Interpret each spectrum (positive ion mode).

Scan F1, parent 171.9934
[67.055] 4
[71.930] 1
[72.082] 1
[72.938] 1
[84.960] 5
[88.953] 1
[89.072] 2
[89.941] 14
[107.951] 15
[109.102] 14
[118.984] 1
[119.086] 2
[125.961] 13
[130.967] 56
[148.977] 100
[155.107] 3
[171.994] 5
Reads as inorganic or metal-containing ion. Eluted at 663 s.

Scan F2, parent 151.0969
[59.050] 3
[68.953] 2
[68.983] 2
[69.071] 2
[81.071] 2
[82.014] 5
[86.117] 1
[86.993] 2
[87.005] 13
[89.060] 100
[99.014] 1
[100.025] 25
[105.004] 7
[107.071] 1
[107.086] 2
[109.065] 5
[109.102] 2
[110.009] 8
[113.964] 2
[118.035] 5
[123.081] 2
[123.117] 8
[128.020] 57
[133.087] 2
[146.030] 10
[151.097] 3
[M+H]+ of C6H14O4, probably Triethylene glycol, OCCOCCOCCO. Much of the strong signal is not assigned to this ion. Eluted at 680 s.

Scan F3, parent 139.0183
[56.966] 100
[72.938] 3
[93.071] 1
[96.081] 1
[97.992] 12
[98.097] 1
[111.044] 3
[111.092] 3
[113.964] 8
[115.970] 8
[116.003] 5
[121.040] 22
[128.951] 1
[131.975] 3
Reads as calcium adduct ion (CaC4H7N2O+). Eluted at 664 s.

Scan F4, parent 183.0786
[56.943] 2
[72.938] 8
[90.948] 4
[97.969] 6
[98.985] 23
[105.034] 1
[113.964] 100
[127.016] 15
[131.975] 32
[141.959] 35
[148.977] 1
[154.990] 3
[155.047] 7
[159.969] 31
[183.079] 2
Tentative composition C6H16O4P+. Much of the strong signal is not assigned to this ion. Eluted at 674 s.

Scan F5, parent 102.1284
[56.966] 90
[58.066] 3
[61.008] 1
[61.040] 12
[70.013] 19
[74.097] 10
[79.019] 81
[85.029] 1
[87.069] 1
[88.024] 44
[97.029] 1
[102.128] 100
Tentative composition C6H16N+. This spectrum alone may not be enough to confirm it. Much of the strong signal is not assigned to this ion. Eluted at 671 s.

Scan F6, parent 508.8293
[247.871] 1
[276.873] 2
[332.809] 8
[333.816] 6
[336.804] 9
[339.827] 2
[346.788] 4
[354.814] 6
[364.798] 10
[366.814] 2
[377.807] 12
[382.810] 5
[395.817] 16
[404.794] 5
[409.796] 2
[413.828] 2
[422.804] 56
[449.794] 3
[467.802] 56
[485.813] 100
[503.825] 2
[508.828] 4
Reads as inorganic or metal-containing ion. Eluted at 659 s.

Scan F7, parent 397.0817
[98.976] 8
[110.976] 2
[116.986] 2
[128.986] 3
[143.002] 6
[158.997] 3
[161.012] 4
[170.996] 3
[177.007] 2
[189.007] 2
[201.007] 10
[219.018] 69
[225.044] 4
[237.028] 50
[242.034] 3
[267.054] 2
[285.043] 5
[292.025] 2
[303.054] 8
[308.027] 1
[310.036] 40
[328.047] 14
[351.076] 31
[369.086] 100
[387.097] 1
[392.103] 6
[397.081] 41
Reads as metal adduct ion. Eluted at 660 s.

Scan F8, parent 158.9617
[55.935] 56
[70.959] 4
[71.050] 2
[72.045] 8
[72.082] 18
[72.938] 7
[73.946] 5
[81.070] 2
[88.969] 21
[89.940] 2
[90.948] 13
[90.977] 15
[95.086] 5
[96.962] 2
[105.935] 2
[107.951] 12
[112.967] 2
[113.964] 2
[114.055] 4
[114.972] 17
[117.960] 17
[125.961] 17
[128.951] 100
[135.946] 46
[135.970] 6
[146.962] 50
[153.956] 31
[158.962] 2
Reads as inorganic or metal-containing ion. Eluted at 671 s.

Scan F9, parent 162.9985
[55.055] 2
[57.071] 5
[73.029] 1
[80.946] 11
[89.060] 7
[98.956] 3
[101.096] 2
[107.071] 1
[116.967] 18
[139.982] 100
Reads as inorganic or metal-containing ion. Eluted at 672 s.

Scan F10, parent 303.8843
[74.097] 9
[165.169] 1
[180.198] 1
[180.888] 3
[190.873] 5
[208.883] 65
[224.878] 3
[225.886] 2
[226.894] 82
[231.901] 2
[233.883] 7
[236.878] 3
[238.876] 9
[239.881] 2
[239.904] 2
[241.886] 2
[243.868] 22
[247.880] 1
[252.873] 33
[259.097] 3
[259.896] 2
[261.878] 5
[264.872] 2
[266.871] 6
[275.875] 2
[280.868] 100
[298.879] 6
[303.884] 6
Reads as inorganic or metal-containing ion. Eluted at 677 s.

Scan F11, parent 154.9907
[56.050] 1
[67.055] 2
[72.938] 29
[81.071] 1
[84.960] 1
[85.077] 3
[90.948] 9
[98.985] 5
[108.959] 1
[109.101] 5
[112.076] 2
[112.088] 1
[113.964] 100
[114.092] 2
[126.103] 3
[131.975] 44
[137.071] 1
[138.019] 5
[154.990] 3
Reads as inorganic or metal-containing ion. Eluted at 677 s.

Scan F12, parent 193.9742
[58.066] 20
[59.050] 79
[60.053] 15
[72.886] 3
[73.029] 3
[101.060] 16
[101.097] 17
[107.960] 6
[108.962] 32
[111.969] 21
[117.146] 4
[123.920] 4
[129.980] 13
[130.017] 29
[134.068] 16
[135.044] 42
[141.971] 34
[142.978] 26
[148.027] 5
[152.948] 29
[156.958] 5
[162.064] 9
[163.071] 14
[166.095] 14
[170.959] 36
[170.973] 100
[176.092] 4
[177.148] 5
No confident match or formula. Eluted at 673 s.

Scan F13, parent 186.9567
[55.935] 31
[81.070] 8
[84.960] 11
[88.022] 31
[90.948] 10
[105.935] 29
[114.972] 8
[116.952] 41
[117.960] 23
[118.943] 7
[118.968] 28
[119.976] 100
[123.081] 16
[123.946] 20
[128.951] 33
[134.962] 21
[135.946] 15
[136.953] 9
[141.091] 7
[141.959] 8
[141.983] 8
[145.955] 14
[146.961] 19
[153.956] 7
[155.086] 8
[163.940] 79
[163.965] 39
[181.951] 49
Reads as inorganic or metal-containing ion. Eluted at 670 s.

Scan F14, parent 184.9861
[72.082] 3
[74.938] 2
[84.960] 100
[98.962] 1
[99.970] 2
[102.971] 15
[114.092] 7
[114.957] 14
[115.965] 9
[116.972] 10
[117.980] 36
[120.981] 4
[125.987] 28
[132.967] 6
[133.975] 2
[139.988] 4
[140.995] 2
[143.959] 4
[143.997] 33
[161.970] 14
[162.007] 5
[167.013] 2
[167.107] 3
Reads as inorganic or metal-containing ion. Eluted at 678 s.

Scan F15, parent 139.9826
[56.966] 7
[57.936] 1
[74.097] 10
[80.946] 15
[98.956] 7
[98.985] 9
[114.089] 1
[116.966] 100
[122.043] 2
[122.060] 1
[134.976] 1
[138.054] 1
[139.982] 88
Reads as inorganic or metal-containing ion. Eluted at 664 s.

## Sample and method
Organism or sample type: Piper betle
MS platform: Q Exactive
This injection: material: stem
Title: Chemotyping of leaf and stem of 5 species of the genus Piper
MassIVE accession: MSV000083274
